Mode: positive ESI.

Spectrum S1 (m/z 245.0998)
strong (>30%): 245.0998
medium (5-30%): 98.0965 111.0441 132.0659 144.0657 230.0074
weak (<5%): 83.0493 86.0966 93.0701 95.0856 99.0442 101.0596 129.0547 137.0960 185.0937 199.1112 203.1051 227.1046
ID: By mass alone: 101.0596 C5H9O2+, 98.0965 C6H12N+, 95.0856 C7H11+, 93.0701 C7H9+, 86.0966 C5H12N+, 83.0493 C5H7O+. Formula: undetermined. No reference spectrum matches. Observed at 72 s.

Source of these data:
Source given for the study: environmental samples
Instrument: Q Exactive
Material: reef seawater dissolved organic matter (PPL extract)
Extract: solid-phase extraction (PPL)
Setting: coral reef, Moorea
Dataset: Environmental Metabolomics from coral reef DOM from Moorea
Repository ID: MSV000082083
